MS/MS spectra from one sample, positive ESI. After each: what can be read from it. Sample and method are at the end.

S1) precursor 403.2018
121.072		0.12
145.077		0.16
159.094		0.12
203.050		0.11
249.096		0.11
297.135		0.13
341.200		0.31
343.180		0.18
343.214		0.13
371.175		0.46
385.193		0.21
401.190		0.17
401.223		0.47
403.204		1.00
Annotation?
Precursor loses CH4O to 371.175, C2H4O2 to 343.180. Retention 255 s.

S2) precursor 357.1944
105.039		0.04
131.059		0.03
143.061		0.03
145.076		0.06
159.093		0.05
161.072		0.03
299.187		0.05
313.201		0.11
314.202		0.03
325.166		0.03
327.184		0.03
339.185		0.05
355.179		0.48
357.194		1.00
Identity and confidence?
Ranked ion formulas (unconfirmed): C17H30N2O4P+ 0.65. Top candidate: [M+H]+ of C17H29N2O4P. Assuming C17H30N2O4P+: fragment formulas: 327.184 C16H28N2O3P+, 325.166 C16H26N2O3P+. Retention 228 s.

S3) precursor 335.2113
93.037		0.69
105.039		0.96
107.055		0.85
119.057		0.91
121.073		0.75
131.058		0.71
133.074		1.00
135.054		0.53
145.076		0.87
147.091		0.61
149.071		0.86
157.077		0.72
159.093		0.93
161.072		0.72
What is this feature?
Unassigned. Retention 203 s.

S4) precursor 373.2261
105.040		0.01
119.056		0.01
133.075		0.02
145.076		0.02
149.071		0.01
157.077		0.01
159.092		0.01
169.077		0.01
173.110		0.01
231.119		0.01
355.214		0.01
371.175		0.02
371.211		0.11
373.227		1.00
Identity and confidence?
Precursor loses H2O to 355.214. Retention 251 s.

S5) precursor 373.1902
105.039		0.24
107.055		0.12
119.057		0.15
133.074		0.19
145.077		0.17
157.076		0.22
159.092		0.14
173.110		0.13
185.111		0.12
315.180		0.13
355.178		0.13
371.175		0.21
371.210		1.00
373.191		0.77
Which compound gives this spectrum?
Precursor loses H2O to 355.178. Retention 259 s.

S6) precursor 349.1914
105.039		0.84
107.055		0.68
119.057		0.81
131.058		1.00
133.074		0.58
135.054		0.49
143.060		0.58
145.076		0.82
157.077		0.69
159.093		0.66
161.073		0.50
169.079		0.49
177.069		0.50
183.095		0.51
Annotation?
No confident match or formula. Retention 237 s.

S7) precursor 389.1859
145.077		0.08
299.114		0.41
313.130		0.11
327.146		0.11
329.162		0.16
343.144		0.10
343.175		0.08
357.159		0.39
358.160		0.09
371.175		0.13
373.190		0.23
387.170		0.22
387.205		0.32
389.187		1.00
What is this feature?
Precursor loses H2O to 371.175, CH4O to 357.159, C2H6O to 343.144. Retention 202 s.

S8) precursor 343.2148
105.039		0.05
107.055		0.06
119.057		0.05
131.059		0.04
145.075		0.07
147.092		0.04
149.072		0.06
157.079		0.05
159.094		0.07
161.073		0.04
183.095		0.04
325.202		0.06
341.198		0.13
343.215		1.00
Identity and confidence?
Precursor loses H2O to 325.202. Retention 248 s.

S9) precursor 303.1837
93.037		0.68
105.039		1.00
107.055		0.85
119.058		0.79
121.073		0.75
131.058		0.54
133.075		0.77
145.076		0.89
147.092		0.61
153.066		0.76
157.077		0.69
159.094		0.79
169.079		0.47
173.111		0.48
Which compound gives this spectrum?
Fragments with one fitting formula: 153.066 C7H9N2O2+. Retention 206 s.

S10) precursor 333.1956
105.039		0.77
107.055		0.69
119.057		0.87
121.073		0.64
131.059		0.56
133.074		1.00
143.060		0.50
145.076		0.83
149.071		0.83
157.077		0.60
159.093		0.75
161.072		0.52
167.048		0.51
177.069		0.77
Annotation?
Not annotated. Retention 253 s.

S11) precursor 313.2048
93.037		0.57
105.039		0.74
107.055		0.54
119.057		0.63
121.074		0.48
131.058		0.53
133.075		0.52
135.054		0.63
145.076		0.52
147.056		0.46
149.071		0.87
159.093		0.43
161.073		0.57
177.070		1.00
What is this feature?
Unassigned. Retention 214 s.

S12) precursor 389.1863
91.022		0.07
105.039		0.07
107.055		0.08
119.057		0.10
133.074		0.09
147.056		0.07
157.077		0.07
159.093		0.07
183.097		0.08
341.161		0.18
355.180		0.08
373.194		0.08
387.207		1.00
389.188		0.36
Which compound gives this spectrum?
Best ion formula, uncertain: C24H25N2O3+. This scan alone may not settle the call. Much of the strong signal is not assigned to this ion. Retention 260 s.

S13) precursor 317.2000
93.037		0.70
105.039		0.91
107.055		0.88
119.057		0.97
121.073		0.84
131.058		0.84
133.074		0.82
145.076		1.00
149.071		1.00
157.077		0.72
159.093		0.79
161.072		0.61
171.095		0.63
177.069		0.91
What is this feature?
Unknown. Retention 253 s.

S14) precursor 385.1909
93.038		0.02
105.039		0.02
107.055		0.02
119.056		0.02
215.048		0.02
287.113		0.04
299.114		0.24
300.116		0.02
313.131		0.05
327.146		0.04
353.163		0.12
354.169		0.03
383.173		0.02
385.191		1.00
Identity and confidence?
Precursor loses CH4O to 353.163. Retention 205 s.

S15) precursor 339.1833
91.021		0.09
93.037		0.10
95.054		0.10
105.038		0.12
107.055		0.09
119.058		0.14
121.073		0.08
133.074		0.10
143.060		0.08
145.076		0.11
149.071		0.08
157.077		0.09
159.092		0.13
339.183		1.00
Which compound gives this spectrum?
Unknown. Retention 239 s.

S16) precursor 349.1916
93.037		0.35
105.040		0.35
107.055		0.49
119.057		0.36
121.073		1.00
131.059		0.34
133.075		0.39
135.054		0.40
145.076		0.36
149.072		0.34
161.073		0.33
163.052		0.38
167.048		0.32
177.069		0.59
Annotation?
Not annotated. Retention 210 s.

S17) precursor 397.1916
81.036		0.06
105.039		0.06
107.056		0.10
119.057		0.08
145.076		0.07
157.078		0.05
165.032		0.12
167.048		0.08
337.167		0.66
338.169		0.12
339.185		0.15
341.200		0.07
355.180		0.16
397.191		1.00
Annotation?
Precursor loses C2H2O to 355.180. Retention 257 s.

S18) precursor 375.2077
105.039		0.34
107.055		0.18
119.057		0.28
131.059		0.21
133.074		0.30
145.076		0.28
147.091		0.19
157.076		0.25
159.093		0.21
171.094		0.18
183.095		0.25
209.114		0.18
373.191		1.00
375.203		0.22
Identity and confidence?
Unassigned. Retention 258 s.

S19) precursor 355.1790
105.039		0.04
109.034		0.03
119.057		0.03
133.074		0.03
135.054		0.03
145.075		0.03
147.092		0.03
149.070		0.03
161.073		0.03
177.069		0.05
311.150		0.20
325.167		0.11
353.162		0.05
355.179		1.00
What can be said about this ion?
Precursor loses CH2O to 325.167. Retention 223 s.

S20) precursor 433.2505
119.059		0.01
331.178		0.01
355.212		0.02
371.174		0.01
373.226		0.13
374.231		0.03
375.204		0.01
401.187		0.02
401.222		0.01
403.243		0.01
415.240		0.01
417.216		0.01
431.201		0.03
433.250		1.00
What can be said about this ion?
Precursor loses H2O to 415.240, CH4O to 401.222. Retention 217 s.

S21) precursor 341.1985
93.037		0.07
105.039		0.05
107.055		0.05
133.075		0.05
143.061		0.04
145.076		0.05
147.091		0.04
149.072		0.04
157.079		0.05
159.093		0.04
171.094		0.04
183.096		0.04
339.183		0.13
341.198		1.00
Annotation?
Unassigned. Retention 242 s.

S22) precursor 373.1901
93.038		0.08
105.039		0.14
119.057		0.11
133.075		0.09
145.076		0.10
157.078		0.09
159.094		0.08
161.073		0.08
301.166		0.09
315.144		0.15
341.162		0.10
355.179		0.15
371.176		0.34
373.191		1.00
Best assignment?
Precursor loses H2O to 355.179. Retention 212 s.

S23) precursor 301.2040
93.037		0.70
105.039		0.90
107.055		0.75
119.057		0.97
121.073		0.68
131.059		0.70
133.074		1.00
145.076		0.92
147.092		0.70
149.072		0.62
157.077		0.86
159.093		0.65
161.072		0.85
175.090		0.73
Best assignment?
No annotation. Retention 216 s.

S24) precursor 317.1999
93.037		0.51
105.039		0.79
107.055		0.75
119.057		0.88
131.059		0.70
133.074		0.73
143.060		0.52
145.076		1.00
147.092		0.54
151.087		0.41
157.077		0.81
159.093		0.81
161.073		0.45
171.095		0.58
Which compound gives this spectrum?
Unknown. Retention 208 s.

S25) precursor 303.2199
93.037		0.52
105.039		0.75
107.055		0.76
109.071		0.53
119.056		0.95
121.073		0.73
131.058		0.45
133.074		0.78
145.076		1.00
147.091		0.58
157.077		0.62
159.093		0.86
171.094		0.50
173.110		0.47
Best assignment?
Not annotated. Retention 243 s.

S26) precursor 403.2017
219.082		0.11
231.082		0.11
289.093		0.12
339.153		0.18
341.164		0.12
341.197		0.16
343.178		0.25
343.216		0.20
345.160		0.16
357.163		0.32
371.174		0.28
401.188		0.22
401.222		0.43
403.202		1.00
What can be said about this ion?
Precursor loses CH4O to 371.174. Retention 200 s.

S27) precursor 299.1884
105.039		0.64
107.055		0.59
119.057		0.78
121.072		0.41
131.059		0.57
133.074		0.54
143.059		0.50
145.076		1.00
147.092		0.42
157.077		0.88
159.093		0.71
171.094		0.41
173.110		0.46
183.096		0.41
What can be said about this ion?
Unassigned. Retention 242 s.

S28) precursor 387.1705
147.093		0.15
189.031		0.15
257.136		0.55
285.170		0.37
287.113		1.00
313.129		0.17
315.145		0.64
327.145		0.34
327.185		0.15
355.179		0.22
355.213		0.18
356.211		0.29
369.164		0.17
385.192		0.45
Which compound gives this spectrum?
Probably not a sample metabolite as such: calcium adduct ion, CaC18H30NO4Na+. Estimated probability 0.53. Retention 240 s.

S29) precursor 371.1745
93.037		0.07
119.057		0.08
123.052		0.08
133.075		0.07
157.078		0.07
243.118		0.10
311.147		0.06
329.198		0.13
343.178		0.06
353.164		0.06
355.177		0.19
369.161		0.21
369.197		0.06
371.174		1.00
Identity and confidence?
Precursor loses H2O to 353.164, CO to 343.178. Retention 209 s.

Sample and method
Sample origin: Sarcophyton glaucum
Mass spectrometer: maXis
Preparation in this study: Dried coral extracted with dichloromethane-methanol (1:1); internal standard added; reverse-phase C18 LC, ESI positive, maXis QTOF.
Run details: method: C18 reverse phase, ESI positive, maXis; genotype: clade D; extract: dichloromethane-methanol (1:1); material: soft coral tissue, dried; latitude and longitude as deposited: 7.27 N, 134.53 E
Dataset: Sarcophyton coral samples from Palau
MassIVE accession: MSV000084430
